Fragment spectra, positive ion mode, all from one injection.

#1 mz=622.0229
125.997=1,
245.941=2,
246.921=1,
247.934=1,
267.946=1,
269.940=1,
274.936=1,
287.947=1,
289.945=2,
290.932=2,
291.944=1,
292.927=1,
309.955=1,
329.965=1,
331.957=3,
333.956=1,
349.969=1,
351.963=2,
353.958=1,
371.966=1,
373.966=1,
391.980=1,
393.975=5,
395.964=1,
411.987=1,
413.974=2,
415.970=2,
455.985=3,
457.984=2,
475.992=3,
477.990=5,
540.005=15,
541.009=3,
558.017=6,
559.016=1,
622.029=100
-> Reads as inorganic or metal-containing ion. A better scan would help confirm this. RT = 97 s

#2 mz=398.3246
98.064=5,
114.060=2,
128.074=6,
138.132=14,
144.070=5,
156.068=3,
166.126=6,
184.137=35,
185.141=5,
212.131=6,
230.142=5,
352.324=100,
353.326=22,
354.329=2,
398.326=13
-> Tentative composition C23H44NO4+. RT = 430 s.
Fragment ions: 212.131 = C11H18NO3+ (C12H26O lost) | 230.142 = C11H20NO4+ (C12H24 lost) | 352.324 = C22H42NO2+ (CH2O2 lost) | 398.326 = precursor

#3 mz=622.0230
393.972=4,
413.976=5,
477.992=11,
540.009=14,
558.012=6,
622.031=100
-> Reads as inorganic or metal-containing ion. A better scan would help confirm this. RT = 790 s

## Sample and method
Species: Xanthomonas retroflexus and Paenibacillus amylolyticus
Acquired on: microTOF LC
This injection: medium: 50% tryptic soy agar; treatment: co-culture interaction zone; extract: pooled methanol, butanol and ethyl acetate; time: 24 h
Project: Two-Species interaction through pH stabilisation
Tags: Metabolomics, Bacteria
Accession: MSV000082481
